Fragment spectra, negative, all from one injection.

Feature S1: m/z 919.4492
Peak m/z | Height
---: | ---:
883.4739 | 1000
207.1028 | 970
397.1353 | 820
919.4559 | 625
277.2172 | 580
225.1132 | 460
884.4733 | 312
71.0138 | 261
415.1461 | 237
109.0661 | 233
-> Precursor loses HCl to 883.4739. Small ions: 109.0661 C7H9O-, 71.0138 C3H3O2-. No confident formula. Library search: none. Energy setting: 27.5.

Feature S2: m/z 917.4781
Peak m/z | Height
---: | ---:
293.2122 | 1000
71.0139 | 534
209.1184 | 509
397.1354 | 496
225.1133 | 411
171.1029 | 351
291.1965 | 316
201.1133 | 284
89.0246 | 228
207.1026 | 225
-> Small ions: 171.1029 C9H15O3-, 89.0246 C3H5O3-, 71.0139 C3H3O2-. Commonly read as 89.0246 (lactate), though other structures fit. No confident formula. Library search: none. Energy setting: 27.5.

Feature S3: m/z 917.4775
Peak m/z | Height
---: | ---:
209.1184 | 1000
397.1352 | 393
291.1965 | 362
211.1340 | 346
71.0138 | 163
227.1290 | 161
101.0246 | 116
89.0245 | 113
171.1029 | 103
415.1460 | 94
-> Small ions: 171.1029 C9H15O3-, 101.0246 C4H5O3-, 89.0245 C3H5O3-, 71.0138 C3H3O2-. No confident formula. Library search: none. Energy setting: 27.5.

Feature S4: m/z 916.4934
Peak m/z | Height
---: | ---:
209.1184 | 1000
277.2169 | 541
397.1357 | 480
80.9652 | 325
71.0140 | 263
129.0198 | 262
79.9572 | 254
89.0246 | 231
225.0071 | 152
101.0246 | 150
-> Small ions: 129.0198 C5H5O4-, 101.0246 C4H5O3-, 89.0246 C3H5O3-, 71.0140 C3H3O2-. Commonly read as 89.0246 (lactate), though other structures fit. No confident formula. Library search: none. Energy setting: 27.5.

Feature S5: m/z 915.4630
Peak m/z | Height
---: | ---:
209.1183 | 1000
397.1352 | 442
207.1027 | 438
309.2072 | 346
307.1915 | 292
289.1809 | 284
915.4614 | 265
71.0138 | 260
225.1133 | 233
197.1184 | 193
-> Best ion formula, uncertain: C45H71O19-. (p = 0.59). Energy setting: 27.5.
Fragment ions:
  71.0138: C3H3O2-
  197.1184: C11H17O3-
  207.1027: C12H15O3-
  209.1183: C12H17O3-
  225.1133: C12H17O4-
  289.1809: C18H25O3-
  307.1915: C18H27O4-
  309.2072: C18H29O4-
  397.1352: C15H25O12-
  915.4614: C45H71O19- (precursor)

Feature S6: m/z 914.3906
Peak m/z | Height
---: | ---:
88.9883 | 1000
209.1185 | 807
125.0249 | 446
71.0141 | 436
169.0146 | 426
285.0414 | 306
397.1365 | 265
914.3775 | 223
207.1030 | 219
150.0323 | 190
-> Small ions: 125.0249 C6H5O3-, 71.0141 C3H3O2-. No confident formula. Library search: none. Energy setting: 27.5.

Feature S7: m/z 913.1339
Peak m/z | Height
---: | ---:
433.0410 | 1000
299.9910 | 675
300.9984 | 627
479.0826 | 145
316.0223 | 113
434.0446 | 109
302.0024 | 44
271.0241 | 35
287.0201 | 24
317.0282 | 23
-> Best ion formula, uncertain: C40H33O25-. (p = 0.65). Energy setting: 27.5.
Fragment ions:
  316.0223: C15H8O8-•
  433.0410: C19H13O12-
  479.0826: C21H19O13-

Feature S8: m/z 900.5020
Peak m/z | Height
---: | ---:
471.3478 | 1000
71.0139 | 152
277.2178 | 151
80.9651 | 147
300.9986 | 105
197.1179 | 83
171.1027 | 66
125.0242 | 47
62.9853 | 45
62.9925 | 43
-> Small ions: 171.1027 C9H15O3-, 71.0139 C3H3O2-. No confident formula. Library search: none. Energy setting: 27.5.

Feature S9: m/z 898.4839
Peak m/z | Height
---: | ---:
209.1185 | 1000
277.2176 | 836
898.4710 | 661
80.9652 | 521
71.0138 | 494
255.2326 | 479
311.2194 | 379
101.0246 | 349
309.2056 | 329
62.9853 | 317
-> Small ions: 101.0246 C4H5O3-, 71.0138 C3H3O2-. No confident formula. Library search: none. Energy setting: 27.5.

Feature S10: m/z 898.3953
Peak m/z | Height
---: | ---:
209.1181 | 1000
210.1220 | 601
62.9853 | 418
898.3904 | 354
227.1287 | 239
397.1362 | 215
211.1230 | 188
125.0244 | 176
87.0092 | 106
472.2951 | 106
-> Small ions: 125.0244 C6H5O3-, 87.0092 C3H3O3-. No confident formula. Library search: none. Energy setting: 27.5.

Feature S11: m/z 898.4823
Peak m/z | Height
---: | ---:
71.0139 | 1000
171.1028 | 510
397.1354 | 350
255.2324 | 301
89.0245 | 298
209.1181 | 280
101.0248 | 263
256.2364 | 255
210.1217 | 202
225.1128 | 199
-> Small ions: 171.1028 C9H15O3-, 101.0248 C4H5O3-, 89.0245 C3H5O3-, 71.0139 C3H3O2-. Commonly read as 89.0245 (lactate), though other structures fit. No confident formula. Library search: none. Energy setting: 27.5.

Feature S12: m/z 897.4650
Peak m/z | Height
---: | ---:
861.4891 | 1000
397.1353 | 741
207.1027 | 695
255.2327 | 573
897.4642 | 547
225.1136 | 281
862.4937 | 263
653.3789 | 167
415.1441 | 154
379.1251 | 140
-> Precursor loses HCl to 861.4891. No confident formula. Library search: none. Energy setting: 27.5.

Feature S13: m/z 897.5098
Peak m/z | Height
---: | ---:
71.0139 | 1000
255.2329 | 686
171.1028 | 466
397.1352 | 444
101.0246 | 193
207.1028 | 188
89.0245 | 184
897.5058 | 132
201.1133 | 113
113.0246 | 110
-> C43H77O19-; most likely C43H78O19 as [M-H]-. No structure assigned. (p = 0.80). Energy setting: 27.5.
Fragment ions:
  71.0139: C3H3O2-
  89.0245: C3H5O3-
  101.0246: C4H5O3-
  113.0246: C5H5O3-
  171.1028: C9H15O3-
  201.1133: C10H17O4-
  207.1028: C12H15O3-
  255.2329: C16H31O2-
  397.1352: C15H25O12-
  897.5058: C43H77O19- (precursor)

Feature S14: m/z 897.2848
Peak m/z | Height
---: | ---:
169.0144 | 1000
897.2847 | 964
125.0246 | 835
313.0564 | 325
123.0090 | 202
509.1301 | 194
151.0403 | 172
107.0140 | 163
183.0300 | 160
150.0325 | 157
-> Small ions: 125.0246 C6H5O3-. No confident formula. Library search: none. Energy setting: 27.5.

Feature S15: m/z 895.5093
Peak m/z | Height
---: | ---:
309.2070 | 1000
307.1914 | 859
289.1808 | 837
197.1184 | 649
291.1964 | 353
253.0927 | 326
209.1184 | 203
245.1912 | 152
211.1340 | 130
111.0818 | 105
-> Small ions: 111.0818 C7H11O-. No confident formula. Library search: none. Energy setting: 27.5.

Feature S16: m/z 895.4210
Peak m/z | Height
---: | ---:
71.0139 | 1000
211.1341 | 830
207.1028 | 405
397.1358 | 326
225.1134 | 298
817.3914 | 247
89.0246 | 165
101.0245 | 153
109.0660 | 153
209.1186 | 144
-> Small ions: 109.0660 C7H9O-, 101.0245 C4H5O3-, 89.0246 C3H5O3-, 71.0139 C3H3O2-. Commonly read as 89.0246 (lactate), though other structures fit. No confident formula. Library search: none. Energy setting: 27.5.

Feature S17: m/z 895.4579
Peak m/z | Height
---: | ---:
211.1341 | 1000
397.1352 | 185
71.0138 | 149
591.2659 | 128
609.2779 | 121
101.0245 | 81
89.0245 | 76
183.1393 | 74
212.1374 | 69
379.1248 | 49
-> Small ions: 101.0245 C4H5O3-, 89.0245 C3H5O3-, 71.0138 C3H3O2-. No confident formula. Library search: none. Energy setting: 27.5.

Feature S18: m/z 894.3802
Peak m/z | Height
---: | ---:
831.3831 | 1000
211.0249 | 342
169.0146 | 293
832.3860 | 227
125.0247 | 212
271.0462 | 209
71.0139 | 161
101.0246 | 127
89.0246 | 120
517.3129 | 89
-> Small ions: 125.0247 C6H5O3-, 101.0246 C4H5O3-, 89.0246 C3H5O3-, 71.0139 C3H3O2-. No confident formula. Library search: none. Energy setting: 27.5.

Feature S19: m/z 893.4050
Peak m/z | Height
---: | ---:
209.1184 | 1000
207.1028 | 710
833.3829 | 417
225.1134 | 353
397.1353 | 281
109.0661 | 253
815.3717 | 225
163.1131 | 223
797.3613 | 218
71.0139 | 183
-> Small ions: 163.1131 C11H15O-, 109.0661 C7H9O-, 71.0139 C3H3O2-. No confident formula. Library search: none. Energy setting: 27.5.

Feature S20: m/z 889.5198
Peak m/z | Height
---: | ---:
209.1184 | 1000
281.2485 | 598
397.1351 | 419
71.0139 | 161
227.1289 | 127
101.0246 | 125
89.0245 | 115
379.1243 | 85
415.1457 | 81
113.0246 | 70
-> Best ion formula, uncertain: C45H77O17-. (p = 0.54). Energy setting: 27.5.
Fragment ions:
  71.0139: C3H3O2-
  89.0245: C3H5O3-
  101.0246: C4H5O3-
  113.0246: C5H5O3-
  209.1184: C12H17O3-
  227.1289: C12H19O4-
  281.2485: C18H33O2-
  379.1243: C15H23O11-
  397.1351: C15H25O12-
  415.1457: C15H27O13-

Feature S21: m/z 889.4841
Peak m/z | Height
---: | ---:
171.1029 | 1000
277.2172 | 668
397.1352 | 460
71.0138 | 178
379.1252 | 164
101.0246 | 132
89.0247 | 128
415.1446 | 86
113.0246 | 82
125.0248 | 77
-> Small ions: 171.1029 C9H15O3-, 125.0248 C6H5O3-, 113.0246 C5H5O3-, 101.0246 C4H5O3-, 89.0247 C3H5O3-, 71.0138 C3H3O2-. No confident formula. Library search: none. Energy setting: 27.5.

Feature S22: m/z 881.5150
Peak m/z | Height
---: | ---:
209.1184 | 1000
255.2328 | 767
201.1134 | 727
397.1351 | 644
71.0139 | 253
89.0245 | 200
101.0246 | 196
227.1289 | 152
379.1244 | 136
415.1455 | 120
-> Small ions: 101.0246 C4H5O3-, 89.0245 C3H5O3-, 71.0139 C3H3O2-. Commonly read as 89.0245 (lactate), though other structures fit. No confident formula. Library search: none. Energy setting: 27.5.

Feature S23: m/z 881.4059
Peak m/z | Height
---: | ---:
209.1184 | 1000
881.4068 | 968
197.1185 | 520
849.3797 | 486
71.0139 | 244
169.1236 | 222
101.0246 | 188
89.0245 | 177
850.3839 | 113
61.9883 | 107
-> Precursor loses CH4O to 849.3797. Small ions: 169.1236 C10H17O2-, 101.0246 C4H5O3-, 89.0245 C3H5O3-, 71.0139 C3H3O2-. Commonly read as 89.0245 (lactate), though other structures fit. No confident formula. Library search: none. Energy setting: 27.5.

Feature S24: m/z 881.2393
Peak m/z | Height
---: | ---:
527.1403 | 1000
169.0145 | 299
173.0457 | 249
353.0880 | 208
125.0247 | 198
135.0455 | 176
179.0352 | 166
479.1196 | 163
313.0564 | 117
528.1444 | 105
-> Small ions: 173.0457 C7H9O5-, 125.0247 C6H5O3-. No confident formula. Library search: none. Energy setting: 27.5.

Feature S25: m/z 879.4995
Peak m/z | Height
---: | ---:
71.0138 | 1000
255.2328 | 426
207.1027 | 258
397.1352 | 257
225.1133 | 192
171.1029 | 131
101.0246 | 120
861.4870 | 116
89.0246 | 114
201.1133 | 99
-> C43H75O18-; most likely C43H76O18 as [M-H]-. No structure assigned. (p = 0.88). Energy setting: 27.5.
Fragment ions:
  71.0138: C3H3O2-
  89.0246: C3H5O3-
  101.0246: C4H5O3-
  171.1029: C9H15O3-
  201.1133: C10H17O4-
  207.1027: C12H15O3-
  225.1133: C12H17O4-
  255.2328: C16H31O2-
  397.1352: C15H25O12-
  861.4870: C43H73O17- (loss of H2O)

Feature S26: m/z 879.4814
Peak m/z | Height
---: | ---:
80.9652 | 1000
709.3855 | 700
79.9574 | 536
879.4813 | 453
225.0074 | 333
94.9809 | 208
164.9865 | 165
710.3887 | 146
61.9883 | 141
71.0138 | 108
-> Best ion formula, uncertain: C43H75O16S-. (p = 0.78). Energy setting: 27.5.
Fragment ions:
  71.0138: C3H3O2-
  80.9652: HO3S-
  94.9809: CH3O3S-
  164.9865: C4H5O5S-
  225.0074: C6H9O7S-
  709.3855: C34H61O13S-
  879.4813: C43H75O16S- (precursor)

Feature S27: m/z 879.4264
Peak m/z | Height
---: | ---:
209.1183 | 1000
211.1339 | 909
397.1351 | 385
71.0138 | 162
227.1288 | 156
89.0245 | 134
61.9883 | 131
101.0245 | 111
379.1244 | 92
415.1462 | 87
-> Small ions: 101.0245 C4H5O3-, 89.0245 C3H5O3-, 71.0138 C3H3O2-. No confident formula. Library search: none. Energy setting: 27.5.

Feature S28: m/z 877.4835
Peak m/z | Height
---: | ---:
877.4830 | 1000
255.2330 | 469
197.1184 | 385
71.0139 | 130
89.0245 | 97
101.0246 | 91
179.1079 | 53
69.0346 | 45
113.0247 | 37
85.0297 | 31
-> Best ion formula, uncertain: C43H73O18-. (p = 0.59). Energy setting: 27.5.
Fragment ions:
  69.0346: C4H5O-
  71.0139: C3H3O2-
  85.0297: C4H5O2-
  89.0245: C3H5O3-
  101.0246: C4H5O3-
  113.0247: C5H5O3-
  179.1079: C11H15O2-
  197.1184: C11H17O3-
  255.2330: C16H31O2-
  877.4830: C43H73O18- (precursor)

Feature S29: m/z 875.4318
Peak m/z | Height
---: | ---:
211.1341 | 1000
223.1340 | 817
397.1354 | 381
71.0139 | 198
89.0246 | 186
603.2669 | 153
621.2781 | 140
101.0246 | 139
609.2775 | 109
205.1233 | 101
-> Small ions: 101.0246 C4H5O3-, 89.0246 C3H5O3-, 71.0139 C3H3O2-. Commonly read as 89.0246 (lactate), though other structures fit. No confident formula. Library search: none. Energy setting: 27.5.

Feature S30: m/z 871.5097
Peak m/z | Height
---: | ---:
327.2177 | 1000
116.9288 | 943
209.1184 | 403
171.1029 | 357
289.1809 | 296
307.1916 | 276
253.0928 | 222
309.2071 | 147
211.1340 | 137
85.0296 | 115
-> Small ions: 171.1029 C9H15O3-, 85.0296 C4H5O2-. No confident formula. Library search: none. Energy setting: 27.5.

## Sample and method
Study organism: Quercus aliena var. acutiserrata
Mass spectrometer: Q Exactive
Title: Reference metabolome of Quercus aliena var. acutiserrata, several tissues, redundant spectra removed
